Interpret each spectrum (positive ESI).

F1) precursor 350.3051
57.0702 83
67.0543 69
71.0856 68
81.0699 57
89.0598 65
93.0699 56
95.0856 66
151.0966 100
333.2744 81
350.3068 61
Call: Composition C22H40NO2+; not identified further. (p = 1.00). RT 3.1 min.
Assigned peaks: 57.0702 C4H9+ | 67.0543 C5H7+ | 71.0856 C5H11+ | 81.0699 C6H9+ | 93.0699 C7H9+ | 95.0856 C7H11+ | 350.3068 C22H40NO2+ precursor

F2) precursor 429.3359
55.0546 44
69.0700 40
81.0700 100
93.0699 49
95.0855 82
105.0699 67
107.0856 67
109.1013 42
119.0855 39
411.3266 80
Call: Losses from the precursor: H2O to 411.3266. By mass alone: 119.0855 C9H11+, 109.1013 C8H13+, 107.0856 C8H11+, 105.0699 C8H9+, 95.0855 C7H11+, 93.0699 C7H9+, 81.0700 C6H9+, 69.0700 C5H9+, 55.0546 C4H7+. RT 3.1 min.

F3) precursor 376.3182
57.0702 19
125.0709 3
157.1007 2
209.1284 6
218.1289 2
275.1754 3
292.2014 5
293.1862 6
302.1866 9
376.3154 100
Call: By mass alone: 125.0709 C6H9N2O+, 57.0702 C4H9+. RT 3.2 min.

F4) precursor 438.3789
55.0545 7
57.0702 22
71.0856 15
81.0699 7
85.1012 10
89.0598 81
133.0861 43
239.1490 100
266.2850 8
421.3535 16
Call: Likely formula C23H48O6 ([M+NH4]+, ion C23H52NO6+). (p = 0.85). RT 3.2 min.
Assigned peaks: 55.0545 C4H7+ | 57.0702 C4H9+ | 71.0856 C5H11+ | 81.0699 C6H9+ | 85.1012 C6H13+ | 239.1490 C10H23O6+ | 421.3535 C23H49O6+ (loss of NH3)
Possible structures for C23H48O6 [M+NH4]+ (probability): 20% 2-[2-[2-[2-(2-tridecoxyethoxy)ethoxy]ethoxy]ethoxy]ethanol, CCCCCCCCCCCCCOCCOCCOCCOCCOCCO | 11% CCCCCCCCCCCC(C)OCCOCCOCCOCCOCCO (in silico) | 69% not listed

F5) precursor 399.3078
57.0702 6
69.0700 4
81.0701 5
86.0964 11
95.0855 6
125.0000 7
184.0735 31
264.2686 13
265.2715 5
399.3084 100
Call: By mass alone: 95.0855 C7H11+, 86.0964 C5H12N+, 81.0701 C6H9+, 69.0700 C5H9+, 57.0702 C4H9+. RT 3.2 min.

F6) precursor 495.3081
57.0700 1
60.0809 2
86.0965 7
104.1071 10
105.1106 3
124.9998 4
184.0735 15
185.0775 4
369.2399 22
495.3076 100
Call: By mass alone: 104.1071 C5H14NO+, 86.0965 C5H12N+, 60.0809 C3H10N+, 57.0700 C4H9+. Often a marker: 104.1071 (choline); isomers are possible. RT 3.2 min.

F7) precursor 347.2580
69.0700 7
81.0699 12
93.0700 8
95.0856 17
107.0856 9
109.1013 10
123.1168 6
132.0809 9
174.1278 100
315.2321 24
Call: Tentative composition C22H35O3+. Some main peaks are unassigned, so the spectrum may be mixed. RT 3.3 min.

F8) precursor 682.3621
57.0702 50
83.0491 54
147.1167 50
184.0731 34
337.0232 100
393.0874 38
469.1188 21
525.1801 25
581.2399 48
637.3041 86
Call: Losses from the precursor: C2H7N to 637.3041. By mass alone: 147.1167 C11H15+, 83.0491 C5H7O+, 57.0702 C4H9+. Tentative formulas, best first: C35H56NO10S+ 0.18. RT 3.3 min.

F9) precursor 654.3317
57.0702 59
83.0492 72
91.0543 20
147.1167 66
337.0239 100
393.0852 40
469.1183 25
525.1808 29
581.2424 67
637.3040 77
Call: Tentatively CC(C)(C)c1ccc(OP2(=O)OCC3(CO2)COP(=O)(Oc2ccc(C(C)(C)C)cc2C(C)(C)C)OC3)c(C(C)(C)C)c1 (C33H50O8P2, [M+NH4]+). (p = 0.51). RT 3.3 min.
Assigned peaks: 57.0702 C4H9+ | 83.0492 C5H7O+ | 91.0543 C7H7+ | 147.1167 C11H15+ | 337.0239 C11H15O8P2+ | 393.0852 C15H23O8P2+ | 469.1183 C21H27O8P2+ | 525.1808 C25H35O8P2+ | 581.2424 C29H43O8P2+ (loss of C4H11N) | 637.3040 C33H51O8P2+ (loss of NH3)
Possible structures for C33H50O8P2 [M+NH4]+ (probability): 51% CC(C)(C)c1ccc(OP2(=O)OCC3(CO2)COP(=O)(Oc2ccc(C(C)(C)C)cc2C(C)(C)C)OC3)c(C(C)(C)C)c1 | 49% not listed

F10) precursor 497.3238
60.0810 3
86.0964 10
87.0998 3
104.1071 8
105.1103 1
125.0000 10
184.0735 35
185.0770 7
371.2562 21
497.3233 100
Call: By mass alone: 104.1071 C5H14NO+, 86.0964 C5H12N+, 60.0810 C3H10N+. Often a marker: 104.1071 (choline); isomers are possible. RT 3.3 min.

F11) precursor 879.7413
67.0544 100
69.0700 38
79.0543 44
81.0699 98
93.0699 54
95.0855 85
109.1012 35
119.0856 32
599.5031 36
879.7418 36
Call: Likely formula C55H100O6 ([M+Na]+, ion C55H100NaO6+). (p = 0.89). RT 3.4 min.
Assigned peaks: 67.0544 C5H7+ | 69.0700 C5H9+ | 79.0543 C6H7+ | 81.0699 C6H9+ | 93.0699 C7H9+ | 95.0855 C7H11+ | 109.1012 C8H13+ | 119.0856 C9H11+ | 599.5031 C39H67O4+ | 879.7418 C55H100NaO6+ precursor

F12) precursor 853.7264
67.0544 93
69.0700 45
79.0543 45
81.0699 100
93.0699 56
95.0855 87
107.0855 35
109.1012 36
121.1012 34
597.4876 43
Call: Likely formula C53H98O6 ([M+Na]+, ion C53H98NaO6+). Class: Glycerolipids. (p = 0.73). RT 3.5 min.
Assigned peaks: 67.0544 C5H7+ | 69.0700 C5H9+ | 79.0543 C6H7+ | 81.0699 C6H9+ | 93.0699 C7H9+ | 95.0855 C7H11+ | 107.0855 C8H11+ | 109.1012 C8H13+ | 121.1012 C9H13+

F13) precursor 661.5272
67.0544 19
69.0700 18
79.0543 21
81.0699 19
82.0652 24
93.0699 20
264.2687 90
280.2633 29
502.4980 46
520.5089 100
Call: Probably PE-Cer 34:1;O2, C36H73N2O6P, as [M+H]+. (p = 0.78). RT 3.7 min.
Assigned peaks: 67.0544 C5H7+ | 69.0700 C5H9+ | 79.0543 C6H7+ | 81.0699 C6H9+ | 82.0652 C5H8N+ | 93.0699 C7H9+ | 264.2687 C18H34N+ | 280.2633 C18H34NO+ | 502.4980 C34H64NO+ | 520.5089 C34H66NO2+

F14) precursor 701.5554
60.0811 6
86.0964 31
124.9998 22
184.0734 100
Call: By mass alone: 86.0964 C5H12N+, 60.0811 C3H10N+. RT 3.7 min.

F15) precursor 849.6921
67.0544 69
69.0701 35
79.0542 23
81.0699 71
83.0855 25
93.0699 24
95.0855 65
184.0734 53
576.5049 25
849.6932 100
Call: By mass alone: 95.0855 C7H11+, 93.0699 C7H9+, 83.0855 C6H11+, 81.0699 C6H9+, 79.0542 C6H7+, 69.0701 C5H9+, 67.0544 C5H7+. RT 3.7 min.

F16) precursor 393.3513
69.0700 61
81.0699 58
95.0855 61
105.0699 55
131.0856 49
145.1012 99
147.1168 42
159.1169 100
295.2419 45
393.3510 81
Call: Tentative composition C29H45+. (p = 0.77). RT 3.8 min.
Assigned peaks: 69.0700 C5H9+ | 81.0699 C6H9+ | 95.0855 C7H11+ | 105.0699 C8H9+ | 131.0856 C10H11+ | 145.1012 C11H13+ | 147.1168 C11H15+ | 159.1169 C12H15+ | 295.2419 C22H31+ (loss of C7H14) | 393.3510 C29H45+ precursor

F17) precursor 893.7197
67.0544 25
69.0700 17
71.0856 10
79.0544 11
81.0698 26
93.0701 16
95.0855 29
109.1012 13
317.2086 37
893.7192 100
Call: By mass alone: 109.1012 C8H13+, 95.0855 C7H11+, 93.0701 C7H9+, 81.0698 C6H9+, 79.0544 C6H7+, 71.0856 C5H11+, 69.0700 C5H9+, 67.0544 C5H7+. RT 3.9 min.

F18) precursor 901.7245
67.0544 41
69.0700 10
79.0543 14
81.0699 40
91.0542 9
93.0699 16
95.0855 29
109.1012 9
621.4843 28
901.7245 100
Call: Tentative composition C57H98NaO6+. RT 3.9 min.
Assigned peaks: 67.0544 C5H7+ | 69.0700 C5H9+ | 79.0543 C6H7+ | 81.0699 C6H9+ | 91.0542 C7H7+ | 93.0699 C7H9+ | 95.0855 C7H11+ | 109.1012 C8H13+ | 621.4843 C39H66NaO4+ | 901.7245 C57H98NaO6+ precursor

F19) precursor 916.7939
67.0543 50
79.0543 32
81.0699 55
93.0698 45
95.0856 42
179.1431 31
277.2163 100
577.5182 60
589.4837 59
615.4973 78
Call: Tentative composition C57H106NO7+. RT 4.1 min.
Assigned peaks: 67.0543 C5H7+ | 79.0543 C6H7+ | 81.0699 C6H9+ | 93.0698 C7H9+ | 95.0856 C7H11+ | 179.1431 C12H19O+ | 277.2163 C18H29O2+ | 577.5182 C37H69O4+ | 589.4837 C37H65O5+ | 615.4973 C39H67O5+

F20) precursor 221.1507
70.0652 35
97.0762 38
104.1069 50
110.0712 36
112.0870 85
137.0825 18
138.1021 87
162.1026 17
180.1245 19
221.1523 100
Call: Tentative composition C10H17N6+. (p = 0.69). RT 4.1 min.
Assigned peaks: 70.0652 C4H8N+ | 97.0762 C5H9N2+ | 110.0712 C5H8N3+ | 112.0870 C5H10N3+ | 137.0825 C6H9N4+ (loss of C4H8N2) | 138.1021 C7H12N3+ (loss of C3H5N3) | 162.1026 C9H12N3+ (loss of CH5N3) | 180.1245 C8H14N5+ (loss of C2H3N) | 221.1523 C10H17N6+ precursor

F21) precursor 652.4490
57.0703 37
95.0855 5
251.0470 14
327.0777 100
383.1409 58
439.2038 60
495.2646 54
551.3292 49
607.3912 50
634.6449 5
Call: Losses from the precursor: C2H7N to 607.3912. By mass alone: 57.0703 C4H9+. Tentative formulas, best first: C40H63NO4P+ 0.23. RT 4.1 min.

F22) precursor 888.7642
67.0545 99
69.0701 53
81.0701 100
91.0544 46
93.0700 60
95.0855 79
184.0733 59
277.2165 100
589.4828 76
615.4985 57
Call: By mass alone: 95.0855 C7H11+, 93.0700 C7H9+, 91.0544 C7H7+, 81.0701 C6H9+, 69.0701 C5H9+, 67.0545 C5H7+. Often a marker: 91.0544 (benzyl or tropylium); isomers are possible. RT 4.2 min.

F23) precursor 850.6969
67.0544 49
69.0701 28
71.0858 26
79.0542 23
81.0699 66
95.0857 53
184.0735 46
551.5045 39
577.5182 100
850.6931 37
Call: By mass alone: 95.0857 C7H11+, 81.0699 C6H9+, 79.0542 C6H7+, 71.0858 C5H11+, 69.0701 C5H9+, 67.0544 C5H7+. RT 4.3 min.

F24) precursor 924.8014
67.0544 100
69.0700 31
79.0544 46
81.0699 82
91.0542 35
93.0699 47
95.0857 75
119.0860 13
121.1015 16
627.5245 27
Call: Tentative composition C59H106NO6+. RT 4.4 min.
Assigned peaks: 67.0544 C5H7+ | 69.0700 C5H9+ | 79.0544 C6H7+ | 81.0699 C6H9+ | 91.0542 C7H7+ | 93.0699 C7H9+ | 95.0857 C7H11+ | 119.0860 C9H11+ | 121.1015 C9H13+

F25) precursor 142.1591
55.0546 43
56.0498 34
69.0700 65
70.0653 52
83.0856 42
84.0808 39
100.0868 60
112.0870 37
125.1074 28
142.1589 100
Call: Composition C9H20N+; not identified further. RT 4.5 min.

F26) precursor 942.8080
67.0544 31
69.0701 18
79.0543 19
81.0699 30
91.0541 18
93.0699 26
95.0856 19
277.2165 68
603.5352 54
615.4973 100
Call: Tentative composition C59H108NO7+. RT 4.5 min.
Assigned peaks: 67.0544 C5H7+ | 69.0701 C5H9+ | 79.0543 C6H7+ | 81.0699 C6H9+ | 91.0541 C7H7+ | 93.0699 C7H9+ | 95.0856 C7H11+ | 277.2165 C18H29O2+ | 603.5352 C39H71O4+ | 615.4973 C39H67O5+

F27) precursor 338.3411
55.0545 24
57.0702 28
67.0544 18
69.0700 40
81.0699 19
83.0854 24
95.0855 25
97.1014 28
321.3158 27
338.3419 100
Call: Tentative composition C22H44NO+. A better scan would help confirm this. (p = 0.75). RT 4.8 min.
Assigned peaks: 55.0545 C4H7+ | 57.0702 C4H9+ | 67.0544 C5H7+ | 69.0700 C5H9+ | 81.0699 C6H9+ | 83.0854 C6H11+ | 95.0855 C7H11+ | 97.1014 C7H13+ | 321.3158 C22H41O+ (loss of NH3) | 338.3419 C22H44NO+ precursor

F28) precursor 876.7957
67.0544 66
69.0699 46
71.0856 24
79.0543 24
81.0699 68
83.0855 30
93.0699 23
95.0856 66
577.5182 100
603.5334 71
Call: By mass alone: 95.0856 C7H11+, 93.0699 C7H9+, 83.0855 C6H11+, 81.0699 C6H9+, 79.0543 C6H7+, 71.0856 C5H11+, 69.0699 C5H9+, 67.0544 C5H7+. RT 5.1 min.

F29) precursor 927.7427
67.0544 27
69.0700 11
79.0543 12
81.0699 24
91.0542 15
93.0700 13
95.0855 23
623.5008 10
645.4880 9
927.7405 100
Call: Tentative composition C59H100NaO6+. RT 5.2 min.
Assigned peaks: 67.0544 C5H7+ | 69.0700 C5H9+ | 79.0543 C6H7+ | 81.0699 C6H9+ | 91.0542 C7H7+ | 93.0700 C7H9+ | 95.0855 C7H11+ | 623.5008 C39H68NaO4+ | 645.4880 C43H65O4+ | 927.7405 C59H100NaO6+ precursor

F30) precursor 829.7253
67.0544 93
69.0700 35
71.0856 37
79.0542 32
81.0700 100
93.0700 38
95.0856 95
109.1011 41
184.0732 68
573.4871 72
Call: By mass alone: 109.1011 C8H13+, 95.0856 C7H11+, 93.0700 C7H9+, 81.0700 C6H9+, 79.0542 C6H7+, 71.0856 C5H11+, 69.0700 C5H9+, 67.0544 C5H7+. RT 5.5 min.

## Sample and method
Organism: Mus musculus
Mass spectrometer: Q Exactive
Preparation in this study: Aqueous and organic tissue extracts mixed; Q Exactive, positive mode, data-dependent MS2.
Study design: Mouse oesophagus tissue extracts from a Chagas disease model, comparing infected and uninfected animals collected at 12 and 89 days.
Material: oesophagus tissue
Extract: aqueous and organic extracts mixed
Method: Q Exactive, positive mode, ddMS2
Study: Mice GIMap Oesophagus Positive
